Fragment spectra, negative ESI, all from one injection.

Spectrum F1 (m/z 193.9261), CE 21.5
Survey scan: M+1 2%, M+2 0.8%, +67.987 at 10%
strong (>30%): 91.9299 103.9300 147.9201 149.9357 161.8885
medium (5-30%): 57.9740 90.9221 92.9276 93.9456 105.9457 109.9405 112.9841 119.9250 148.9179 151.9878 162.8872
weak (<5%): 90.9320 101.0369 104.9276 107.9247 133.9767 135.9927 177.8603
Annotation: Reads as inorganic or metal-containing ion. Observed at 1650 s.

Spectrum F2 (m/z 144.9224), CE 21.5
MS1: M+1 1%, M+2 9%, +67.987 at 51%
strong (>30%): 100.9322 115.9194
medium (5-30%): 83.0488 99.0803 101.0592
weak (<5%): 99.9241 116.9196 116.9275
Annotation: Reads as inorganic or metal-containing ion. Observed at 1648 s.

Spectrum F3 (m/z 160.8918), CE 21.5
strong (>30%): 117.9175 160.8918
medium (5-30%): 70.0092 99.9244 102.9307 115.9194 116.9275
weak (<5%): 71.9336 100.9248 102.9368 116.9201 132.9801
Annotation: Reads as inorganic or metal-containing ion. The spectrum may be mixed. Observed at 1649 s.

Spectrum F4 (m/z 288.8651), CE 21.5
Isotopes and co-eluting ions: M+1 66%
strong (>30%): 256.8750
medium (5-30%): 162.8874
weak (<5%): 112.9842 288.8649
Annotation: Reads as inorganic or metal-containing ion. This scan alone may not settle the call. Observed at 1648 s.

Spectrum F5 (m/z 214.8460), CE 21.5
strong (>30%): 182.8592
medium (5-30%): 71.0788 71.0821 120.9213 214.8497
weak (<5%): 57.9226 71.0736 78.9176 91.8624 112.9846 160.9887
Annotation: Reads as inorganic or metal-containing ion. The spectrum may be mixed. Observed at 1650 s.

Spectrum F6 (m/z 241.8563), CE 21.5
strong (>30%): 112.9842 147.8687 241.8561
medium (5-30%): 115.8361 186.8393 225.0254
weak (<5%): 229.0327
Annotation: Reads as inorganic or metal-containing ion. This scan alone may not settle the call. Observed at 1650 s.

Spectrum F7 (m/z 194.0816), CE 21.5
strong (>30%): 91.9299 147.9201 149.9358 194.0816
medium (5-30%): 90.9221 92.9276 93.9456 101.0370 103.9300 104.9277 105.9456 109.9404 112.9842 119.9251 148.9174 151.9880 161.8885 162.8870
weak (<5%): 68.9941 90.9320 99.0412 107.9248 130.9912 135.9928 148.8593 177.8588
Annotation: Reads as inorganic or metal-containing ion. The spectrum may be mixed. Observed at 1649 s.

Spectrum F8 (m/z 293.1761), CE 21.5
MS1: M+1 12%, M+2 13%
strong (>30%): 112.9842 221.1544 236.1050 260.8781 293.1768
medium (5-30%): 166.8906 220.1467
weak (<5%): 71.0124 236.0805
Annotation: C17H25O4-; most likely C17H26O4 as [M-H]-. No structure assigned. This scan alone may not settle the call. Observed at 1647 s.

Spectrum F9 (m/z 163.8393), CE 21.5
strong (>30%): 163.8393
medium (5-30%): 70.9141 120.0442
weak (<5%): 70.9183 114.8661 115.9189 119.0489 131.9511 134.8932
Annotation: Reads as inorganic or metal-containing ion. This scan alone may not settle the call. Observed at 1648 s.

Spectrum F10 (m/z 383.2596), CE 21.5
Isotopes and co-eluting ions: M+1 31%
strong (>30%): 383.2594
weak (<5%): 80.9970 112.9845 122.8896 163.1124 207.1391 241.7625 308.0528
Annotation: The ion is C25H35O3-. This scan alone may not settle the call. Observed at 1646 s.

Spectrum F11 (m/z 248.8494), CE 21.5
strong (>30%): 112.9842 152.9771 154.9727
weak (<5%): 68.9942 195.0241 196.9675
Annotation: Reads as inorganic or metal-containing ion. The spectrum may be mixed. Observed at 1648 s.

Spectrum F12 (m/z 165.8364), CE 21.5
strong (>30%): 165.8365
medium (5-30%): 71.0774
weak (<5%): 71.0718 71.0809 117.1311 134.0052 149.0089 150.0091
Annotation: Reads as inorganic or metal-containing ion. This scan alone may not settle the call. The spectrum may be mixed. Observed at 1648 s.

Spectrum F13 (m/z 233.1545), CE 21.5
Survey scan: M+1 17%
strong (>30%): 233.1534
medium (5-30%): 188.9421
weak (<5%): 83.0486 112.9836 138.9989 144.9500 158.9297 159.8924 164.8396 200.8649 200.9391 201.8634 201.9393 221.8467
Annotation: Reads as inorganic or metal-containing ion. This scan alone may not settle the call. Observed at 1649 s.

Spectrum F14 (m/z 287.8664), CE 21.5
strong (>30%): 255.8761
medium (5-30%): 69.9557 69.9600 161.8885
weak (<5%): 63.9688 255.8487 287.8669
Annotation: Reads as inorganic or metal-containing ion. Observed at 1648 s.

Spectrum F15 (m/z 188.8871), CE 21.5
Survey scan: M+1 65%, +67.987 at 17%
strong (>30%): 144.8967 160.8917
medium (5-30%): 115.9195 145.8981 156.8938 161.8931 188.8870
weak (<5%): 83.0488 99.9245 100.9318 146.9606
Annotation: Reads as inorganic or metal-containing ion. Observed at 1646 s.

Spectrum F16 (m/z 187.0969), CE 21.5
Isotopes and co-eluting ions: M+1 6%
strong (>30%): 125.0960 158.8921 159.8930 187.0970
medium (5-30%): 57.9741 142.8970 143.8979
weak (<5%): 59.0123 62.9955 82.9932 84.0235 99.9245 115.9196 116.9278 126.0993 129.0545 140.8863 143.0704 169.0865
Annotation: Reads as inorganic or metal-containing ion. This scan alone may not settle the call. Observed at 1649 s.

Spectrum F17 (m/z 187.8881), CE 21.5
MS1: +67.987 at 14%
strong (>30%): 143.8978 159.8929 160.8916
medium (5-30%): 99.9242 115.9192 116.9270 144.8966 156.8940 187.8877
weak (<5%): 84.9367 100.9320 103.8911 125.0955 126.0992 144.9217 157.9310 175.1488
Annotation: Reads as inorganic or metal-containing ion. Observed at 1646 s.

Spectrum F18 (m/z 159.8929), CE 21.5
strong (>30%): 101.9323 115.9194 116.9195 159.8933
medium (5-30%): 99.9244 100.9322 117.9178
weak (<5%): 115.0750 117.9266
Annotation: Reads as inorganic or metal-containing ion. The spectrum may be mixed. Observed at 1648 s.

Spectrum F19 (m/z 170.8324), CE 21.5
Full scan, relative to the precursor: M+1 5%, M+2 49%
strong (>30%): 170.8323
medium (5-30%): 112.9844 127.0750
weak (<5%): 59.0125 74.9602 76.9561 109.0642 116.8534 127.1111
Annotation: Reads as inorganic or metal-containing ion. Observed at 1649 s.

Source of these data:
Source: Solanum lycopersicum
Acquired on: Thermo Q Exactive Plus Orbitrap
Study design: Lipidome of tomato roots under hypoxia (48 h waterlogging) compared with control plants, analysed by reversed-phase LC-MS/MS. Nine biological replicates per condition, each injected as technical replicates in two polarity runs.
Sample metadata: method: C30 reversed phase, negative mode; treatment: hypoxia (48 h waterlogging); strain: Moneymaker; material: roots; extract: isopropanol/chloroform/methanol lipid extraction
Dataset: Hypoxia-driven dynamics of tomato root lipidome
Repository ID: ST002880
